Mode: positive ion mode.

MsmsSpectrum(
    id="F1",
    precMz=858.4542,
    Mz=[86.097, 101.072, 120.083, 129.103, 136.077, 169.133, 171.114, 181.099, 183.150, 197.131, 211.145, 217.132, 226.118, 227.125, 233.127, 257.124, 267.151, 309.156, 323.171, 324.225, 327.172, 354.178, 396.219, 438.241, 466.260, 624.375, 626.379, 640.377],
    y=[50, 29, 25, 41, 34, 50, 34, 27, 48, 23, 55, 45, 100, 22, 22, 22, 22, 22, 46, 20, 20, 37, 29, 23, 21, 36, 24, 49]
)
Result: Low-mass fragments fit 101.072 C4H9N2O+, 86.097 C5H12N+. Possible markers: 86.097 (leucine or isoleucine immonium). No confident formula. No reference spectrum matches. Retention 4.9 min.

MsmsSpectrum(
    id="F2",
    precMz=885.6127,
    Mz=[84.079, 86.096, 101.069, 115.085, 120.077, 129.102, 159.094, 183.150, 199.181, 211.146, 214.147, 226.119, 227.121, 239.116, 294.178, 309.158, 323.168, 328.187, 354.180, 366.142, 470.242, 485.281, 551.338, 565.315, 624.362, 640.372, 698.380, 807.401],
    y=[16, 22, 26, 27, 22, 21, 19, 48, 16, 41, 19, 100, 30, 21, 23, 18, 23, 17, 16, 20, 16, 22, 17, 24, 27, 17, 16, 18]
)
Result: Low-mass fragments fit 115.085 C5H11N2O+, 86.096 C5H12N+. Possible markers: 86.096 (leucine or isoleucine immonium). No confident formula. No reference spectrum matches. Retention 5.0 min.

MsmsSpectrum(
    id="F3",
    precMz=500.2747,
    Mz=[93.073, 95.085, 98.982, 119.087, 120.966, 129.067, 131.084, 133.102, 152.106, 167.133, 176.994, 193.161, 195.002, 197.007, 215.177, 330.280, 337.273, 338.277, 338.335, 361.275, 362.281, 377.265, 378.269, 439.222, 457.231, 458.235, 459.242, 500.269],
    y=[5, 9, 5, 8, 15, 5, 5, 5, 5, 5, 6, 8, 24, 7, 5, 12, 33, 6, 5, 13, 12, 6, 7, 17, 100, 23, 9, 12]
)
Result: Likely the lipid LPE 18:2 (C23H44NO7P, [M+Na]+). (p = 0.76). Retention 6.3 min.
Peak assignments: 457.231 C21H39NaO7P+ loss of C2H5N | 439.222 C21H37NaO6P+ loss of C2H7NO | 377.265 C21H38NaO4+ loss of C2H6NO3P | 362.281 C19H41NO3P+ loss of C4H3NaO4 | 195.002 C3H9NaO6P+ | 133.102 C10H13+ | 119.087 C9H11+ | 95.085 C7H11+

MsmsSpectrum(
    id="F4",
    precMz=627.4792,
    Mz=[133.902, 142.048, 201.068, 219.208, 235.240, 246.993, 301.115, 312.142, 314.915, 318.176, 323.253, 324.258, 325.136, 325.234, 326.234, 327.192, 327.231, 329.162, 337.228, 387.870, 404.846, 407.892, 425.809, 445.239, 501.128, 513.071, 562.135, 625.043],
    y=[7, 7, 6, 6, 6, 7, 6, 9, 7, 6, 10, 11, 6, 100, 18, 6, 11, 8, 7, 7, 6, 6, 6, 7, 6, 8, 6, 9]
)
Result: A weak lead: MG 14:0, C17H34O4, [2M+Na]+. Another ion of the same compound would help confirm this. (p = 0.52). Retention 7.4 min.
Peak assignments: 325.234 C17H34NaO4+ | 323.253 C18H36NaO3+

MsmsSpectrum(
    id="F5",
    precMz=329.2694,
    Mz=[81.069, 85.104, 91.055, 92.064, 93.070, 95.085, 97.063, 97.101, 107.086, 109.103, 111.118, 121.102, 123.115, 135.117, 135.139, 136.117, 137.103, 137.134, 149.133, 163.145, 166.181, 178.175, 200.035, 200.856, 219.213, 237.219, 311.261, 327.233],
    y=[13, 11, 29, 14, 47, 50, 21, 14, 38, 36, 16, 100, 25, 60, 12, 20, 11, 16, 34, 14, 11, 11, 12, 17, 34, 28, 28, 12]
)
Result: C19H37O4+; most likely C19H36O4 as [M+H]+. No structure assigned. Likely class: Glycerolipids. (p = 0.93). Retention 7.5 min.
Peak assignments: 311.261 C19H35O3+ loss of H2O | 237.219 C16H29O+ loss of C3H8O3 | 219.213 C16H27+ loss of C3H10O4 | 149.133 C11H17+ loss of C8H20O4 | 137.134 C10H17+ loss of C9H20O4 | 135.117 C10H15+ loss of C9H22O4 | 121.102 C9H13+ | 111.118 C8H15+ | 109.103 C8H13+ | 107.086 C8H11+ | 97.101 C7H13+ | 95.085 C7H11+ | 93.070 C7H9+ | 91.055 C7H7+ | 81.069 C6H9+

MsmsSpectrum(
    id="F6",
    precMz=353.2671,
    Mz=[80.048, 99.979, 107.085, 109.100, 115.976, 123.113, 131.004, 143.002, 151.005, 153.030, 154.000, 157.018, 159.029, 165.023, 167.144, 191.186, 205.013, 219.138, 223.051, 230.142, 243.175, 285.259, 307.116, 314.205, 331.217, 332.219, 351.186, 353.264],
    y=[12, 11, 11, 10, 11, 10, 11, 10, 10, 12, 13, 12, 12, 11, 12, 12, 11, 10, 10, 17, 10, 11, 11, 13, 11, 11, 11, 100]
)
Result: Ion formula C19H38NaO4+; adduct and structure open. Another ion of the same compound would help confirm this. Much of the strong signal is not assigned to this ion. Retention 8.1 min.

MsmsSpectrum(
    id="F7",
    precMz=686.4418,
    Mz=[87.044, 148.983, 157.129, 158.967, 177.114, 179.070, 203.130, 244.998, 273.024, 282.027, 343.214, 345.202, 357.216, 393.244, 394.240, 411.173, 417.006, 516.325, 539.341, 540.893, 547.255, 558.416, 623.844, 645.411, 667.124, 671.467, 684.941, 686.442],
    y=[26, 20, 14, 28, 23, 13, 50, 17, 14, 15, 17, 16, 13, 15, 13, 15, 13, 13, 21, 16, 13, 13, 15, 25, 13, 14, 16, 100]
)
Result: Low-mass fragments fit 87.044 C4H7O2+. No confident formula. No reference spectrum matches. Retention 11.6 min.

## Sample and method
Organism: Homo sapiens
Acquired on: maXis
Sample metadata: material: breast milk; method: RPLC positive mode, maXis impact HD
Dataset: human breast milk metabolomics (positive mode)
